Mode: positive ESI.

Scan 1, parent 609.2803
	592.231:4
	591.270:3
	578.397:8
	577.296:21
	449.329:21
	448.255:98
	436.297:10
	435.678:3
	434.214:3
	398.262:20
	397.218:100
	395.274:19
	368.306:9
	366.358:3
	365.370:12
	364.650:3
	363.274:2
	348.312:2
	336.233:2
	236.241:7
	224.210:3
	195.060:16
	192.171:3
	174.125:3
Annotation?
Ion formula probably C33H41N2O9+. Eluted at 43.6 min. CE 35.

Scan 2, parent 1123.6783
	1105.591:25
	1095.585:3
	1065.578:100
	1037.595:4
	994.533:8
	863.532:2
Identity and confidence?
Ion formula probably C60H92N8NaO11+. A better scan would help confirm this. Some main peaks are unassigned, so the spectrum may be mixed. Eluted at 43.5 min. CE 35.

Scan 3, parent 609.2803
	592.206:4
	591.262:4
	578.271:7
	577.296:22
	449.288:20
	448.219:99
	437.311:3
	436.294:11
	435.531:3
	413.336:2
	398.313:21
	397.295:100
	396.420:8
	395.262:20
	380.156:2
	369.228:3
	368.134:11 C17H22NO8+
	366.268:7
	365.206:13 C19H29N2O5+
	348.258:2
	236.146:8 C17H18N+
	224.143:2
	195.079:18 C14H11O+
	174.183:2
Identity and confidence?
The ion is C33H41N2O9+. A better scan would help confirm this. Confidence 0.94. Eluted at 43.6 min. CE 35.

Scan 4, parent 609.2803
	592.171:3
	578.325:6
	577.283:22
	449.247:19
	448.198:83 C23H30NO8+
	437.264:2
	436.156:13
	434.212:3
	398.301:21
	397.171:100
	395.256:17
	369.222:3
	368.150:10 C21H22NO5+
	366.326:4
	365.254:12
	236.151:7 C10H22NO5+
	224.154:3
	195.119:15
	174.135:2
Annotation?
[M+H]+ of C33H40N2O9; best candidate, uncertain: Reserpine, COC(=O)C1C2CC3c4[nH]c5cc(OC)ccc5c4CCN3CC2CC(OC(=O)c2cc(OC)c(OC)c(OC)c2)C1OC. A better scan would help confirm this. Confidence 0.50. Eluted at 43.5 min. CE 35.
Ranked candidates for C33H40N2O9 [M+H]+: Reserpine, COC(=O)C1C2CC3c4[nH]c5cc(OC)ccc5c4CCN3CC2CC(OC(=O)c2cc(OC)c(OC)c(OC)c2)C1OC (0.50); Methoserpidine, COC(=O)C1C2CC3c4[nH]c5ccc(OC)cc5c4CCN3CC2CC(OC(=O)c2cc(OC)c(OC)c(OC)c2)C1OC (0.15); not listed (0.35)

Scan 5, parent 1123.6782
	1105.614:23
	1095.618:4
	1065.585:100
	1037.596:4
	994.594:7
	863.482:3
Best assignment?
Ion formula probably C60H92N8NaO11+. A better scan would help confirm this. Some main peaks are unassigned, so the spectrum may be mixed. Eluted at 43.6 min. CE 35.

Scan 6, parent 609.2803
	592.220:4
	591.313:2
	578.329:7
	577.282:21
	449.258:23 C31H33N2O+
	448.223:91
	437.309:3
	436.201:12
	434.275:4
	398.256:21
	397.197:100
	395.281:17
	380.282:3
	369.259:2
	368.216:9
	366.275:4
	365.313:11
	337.273:2
	336.183:2
	236.186:9 C11H26NO4+
	224.114:3
	195.094:16
	174.048:3
Best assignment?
[M+H]+ of C33H40N2O9; best candidate, uncertain: Reserpine, COC(=O)C1C2CC3c4[nH]c5cc(OC)ccc5c4CCN3CC2CC(OC(=O)c2cc(OC)c(OC)c(OC)c2)C1OC. A better scan would help confirm this. Confidence 0.50. Eluted at 43.6 min. CE 35.
Ranked candidates for C33H40N2O9 [M+H]+: Reserpine, COC(=O)C1C2CC3c4[nH]c5cc(OC)ccc5c4CCN3CC2CC(OC(=O)c2cc(OC)c(OC)c(OC)c2)C1OC (0.50); Methoserpidine, COC(=O)C1C2CC3c4[nH]c5ccc(OC)cc5c4CCN3CC2CC(OC(=O)c2cc(OC)c(OC)c(OC)c2)C1OC (0.22); not listed (0.28)

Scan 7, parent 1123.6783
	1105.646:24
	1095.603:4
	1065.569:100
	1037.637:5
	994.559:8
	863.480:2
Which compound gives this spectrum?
Ion formula probably C60H92N8NaO11+. A better scan would help confirm this. Some main peaks are unassigned, so the spectrum may be mixed. Eluted at 43.6 min. CE 35.

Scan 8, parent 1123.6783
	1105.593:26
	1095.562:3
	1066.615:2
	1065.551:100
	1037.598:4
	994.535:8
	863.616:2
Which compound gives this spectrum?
Ion formula probably C60H92N8NaO11+. A better scan would help confirm this. Some main peaks are unassigned, so the spectrum may be mixed. Eluted at 43.5 min. CE 35.

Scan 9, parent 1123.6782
	1105.620:26
	1095.638:3
	1066.590:2
	1065.593:100 C56H82N8NaO11+ (loss of C4H10)
	1037.646:4
	994.533:8 C52H73N7NaO11+
	863.409:3
Which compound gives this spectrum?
Likely formula C60H92N8O11 ([M+Na]+, ion C60H92N8NaO11+). A better scan would help confirm this. Confidence 0.80. Eluted at 43.7 min. CE 35.
Ranked candidates for C60H92N8O11 [M+Na]+: Aureobasidin A, CCC(C)C1NC(=O)C2CCCN2C(=O)C(Cc2ccccc2)N(C)C(=O)C(Cc2ccccc2)NC(=O)C(C(C)C)N(C)C(=O)C(C(C)CC)OC(=O)C(C(C)(C)O)N(C)C(=O)C(CC(C)C)NC(=O)C(C(C)C)N(C)C1=O (0.26); not listed (0.74)

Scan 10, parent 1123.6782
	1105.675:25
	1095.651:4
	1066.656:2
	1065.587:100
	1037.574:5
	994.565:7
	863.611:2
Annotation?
Ion formula probably C60H92N8NaO11+. A better scan would help confirm this. Some main peaks are unassigned, so the spectrum may be mixed. Eluted at 43.5 min. CE 35.

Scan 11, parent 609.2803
	592.293:3
	591.418:2
	578.303:7
	577.315:22
	449.246:21
	448.216:91
	436.162:12 C21H26NO9+
	434.227:3
	398.250:22
	397.189:100
	395.285:18
	368.278:9
	366.266:3
	365.289:12
	337.278:2
	336.084:2
	236.114:8 C9H18NO6+
	224.149:3
	195.083:18
	192.176:2
	174.076:2
Best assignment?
[M+H]+ of C33H40N2O9; best candidate, uncertain: Reserpine, COC(=O)C1C2CC3c4[nH]c5cc(OC)ccc5c4CCN3CC2CC(OC(=O)c2cc(OC)c(OC)c(OC)c2)C1OC. A better scan would help confirm this. Confidence 0.51. Eluted at 43.5 min. CE 35.
Ranked candidates for C33H40N2O9 [M+H]+: Reserpine, COC(=O)C1C2CC3c4[nH]c5cc(OC)ccc5c4CCN3CC2CC(OC(=O)c2cc(OC)c(OC)c(OC)c2)C1OC (0.51); Methoserpidine, COC(=O)C1C2CC3c4[nH]c5ccc(OC)cc5c4CCN3CC2CC(OC(=O)c2cc(OC)c(OC)c(OC)c2)C1OC (0.25); not listed (0.24)

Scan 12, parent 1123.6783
	1105.643:22
	1095.591:3
	1065.605:100 C56H82N8NaO11+ (loss of C4H10)
	1037.599:4
	994.527:8 C52H73N7NaO11+
	863.487:3
Identity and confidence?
Likely formula C60H92N8O11 ([M+Na]+, ion C60H92N8NaO11+). A better scan would help confirm this. Confidence 0.80. Eluted at 43.6 min. CE 35.
Ranked candidates for C60H92N8O11 [M+Na]+: Aureobasidin A, CCC(C)C1NC(=O)C2CCCN2C(=O)C(Cc2ccccc2)N(C)C(=O)C(Cc2ccccc2)NC(=O)C(C(C)C)N(C)C(=O)C(C(C)CC)OC(=O)C(C(C)(C)O)N(C)C(=O)C(CC(C)C)NC(=O)C(C(C)C)N(C)C1=O (0.26); not listed (0.74)

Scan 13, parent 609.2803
	592.167:3
	591.203:3
	578.383:7
	577.252:23 C32H37N2O8+ (loss of CH4O)
	449.273:20
	448.193:99
	437.270:2
	436.166:13
	434.201:3
	398.238:23
	397.202:100 C24H29O5+
	395.213:17 C27H27N2O+
	369.246:2
	368.192:11 C15H30NO9+
	366.316:3
	365.244:15
	348.344:2
	336.327:2
	236.099:8
	195.089:17
	192.121:3
	174.155:3
Annotation?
[M+H]+ of C33H40N2O9; best candidate, uncertain: Reserpine, COC(=O)C1C2CC3c4[nH]c5cc(OC)ccc5c4CCN3CC2CC(OC(=O)c2cc(OC)c(OC)c(OC)c2)C1OC. Confidence 0.57. Eluted at 43.5 min. CE 35.
Ranked candidates for C33H40N2O9 [M+H]+: Reserpine, COC(=O)C1C2CC3c4[nH]c5cc(OC)ccc5c4CCN3CC2CC(OC(=O)c2cc(OC)c(OC)c(OC)c2)C1OC (0.57); Methoserpidine, COC(=O)C1C2CC3c4[nH]c5ccc(OC)cc5c4CCN3CC2CC(OC(=O)c2cc(OC)c(OC)c(OC)c2)C1OC (0.12); not listed (0.31)

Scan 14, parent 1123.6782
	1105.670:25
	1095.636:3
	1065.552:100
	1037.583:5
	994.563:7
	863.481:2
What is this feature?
Ion formula probably C60H92N8NaO11+. A better scan would help confirm this. Some main peaks are unassigned, so the spectrum may be mixed. Eluted at 43.5 min. CE 35.

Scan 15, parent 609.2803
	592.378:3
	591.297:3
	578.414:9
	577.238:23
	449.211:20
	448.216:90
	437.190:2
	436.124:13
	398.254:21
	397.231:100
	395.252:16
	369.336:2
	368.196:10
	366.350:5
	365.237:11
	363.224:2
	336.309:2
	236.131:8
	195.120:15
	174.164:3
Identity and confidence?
Ion formula probably C33H41N2O9+. A better scan would help confirm this. Eluted at 43.7 min. CE 35.

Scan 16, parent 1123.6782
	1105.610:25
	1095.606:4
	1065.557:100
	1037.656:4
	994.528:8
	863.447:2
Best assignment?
Ion formula probably C60H92N8NaO11+. A better scan would help confirm this. Some main peaks are unassigned, so the spectrum may be mixed. Eluted at 43.7 min. CE 35.

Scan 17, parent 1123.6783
	1105.638:24
	1095.643:4
	1065.614:100
	1037.570:4 C54H78N8NaO11+ (loss of C6H14)
	994.605:7
	863.603:3
Annotation?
Likely formula C60H92N8O11 ([M+Na]+, ion C60H92N8NaO11+). A better scan would help confirm this. Confidence 0.78. Eluted at 43.7 min. CE 35.
Ranked candidates for C60H92N8O11 [M+Na]+: Aureobasidin A, CCC(C)C1NC(=O)C2CCCN2C(=O)C(Cc2ccccc2)N(C)C(=O)C(Cc2ccccc2)NC(=O)C(C(C)C)N(C)C(=O)C(C(C)CC)OC(=O)C(C(C)(C)O)N(C)C(=O)C(CC(C)C)NC(=O)C(C(C)C)N(C)C1=O (0.26); not listed (0.74)

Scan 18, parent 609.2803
	592.298:3
	591.229:2
	578.303:7
	577.277:23
	449.281:21
	448.275:92
	437.289:2
	436.160:13 C21H26NO9+
	434.246:3
	398.248:23 C28H32NO+
	397.222:100 C21H33O7+
	395.235:18
	380.319:2
	369.172:2
	368.155:13
	366.299:4
	365.175:14 C23H25O4+
	363.340:3
	336.299:3
	236.163:9 C14H22NO2+
	224.198:3
	195.078:16 C9H11N2O3+
	192.140:2
	174.112:3
Annotation?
[M+H]+ of C33H40N2O9; best candidate, uncertain: Reserpine, COC(=O)C1C2CC3c4[nH]c5cc(OC)ccc5c4CCN3CC2CC(OC(=O)c2cc(OC)c(OC)c(OC)c2)C1OC. A better scan would help confirm this. Confidence 0.51. Eluted at 43.7 min. CE 35.
Ranked candidates for C33H40N2O9 [M+H]+: Reserpine, COC(=O)C1C2CC3c4[nH]c5cc(OC)ccc5c4CCN3CC2CC(OC(=O)c2cc(OC)c(OC)c(OC)c2)C1OC (0.51); Methoserpidine, COC(=O)C1C2CC3c4[nH]c5ccc(OC)cc5c4CCN3CC2CC(OC(=O)c2cc(OC)c(OC)c(OC)c2)C1OC (0.15); COC(=O)C1=C(OC)C(OC(=O)c2cc(OC)c(OC)c(OC)c2)CC2CN3CCC4c5ccc(OC)cc5NC4C3CC12 (0.04); not listed (0.30)

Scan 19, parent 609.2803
	592.249:4
	591.320:3
	578.361:7
	577.289:20
	449.280:20 C28H37N2O3+
	448.249:100 C28H34NO4+
	436.223:12
	434.205:2
	398.316:24
	397.167:100 C23H25O6+
	395.293:19
	380.276:2
	369.274:2
	368.291:9
	366.265:4
	365.186:15 C22H25N2O3+
	363.247:2
	348.270:2
	336.317:2
	236.194:8
	224.173:3
	196.106:2
	195.072:17
	174.164:3
Which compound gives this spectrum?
[M+H]+ of C33H40N2O9; best candidate, uncertain: Reserpine, COC(=O)C1C2CC3c4[nH]c5cc(OC)ccc5c4CCN3CC2CC(OC(=O)c2cc(OC)c(OC)c(OC)c2)C1OC. A better scan would help confirm this. Confidence 0.52. Eluted at 43.6 min. CE 35.
Ranked candidates for C33H40N2O9 [M+H]+: Reserpine, COC(=O)C1C2CC3c4[nH]c5cc(OC)ccc5c4CCN3CC2CC(OC(=O)c2cc(OC)c(OC)c(OC)c2)C1OC (0.52); Methoserpidine, COC(=O)C1C2CC3c4[nH]c5ccc(OC)cc5c4CCN3CC2CC(OC(=O)c2cc(OC)c(OC)c(OC)c2)C1OC (0.07); not listed (0.41)

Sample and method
Organism listed for the study: Cucurbita maxima
Mass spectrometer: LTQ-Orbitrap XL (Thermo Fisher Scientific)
Sample: organism: Cucurbita maxima; isolate: KDRI2022_SE67_CM0001; tissue: fruit; treatment: raw
Study: LC-MS analysis of boiled squash
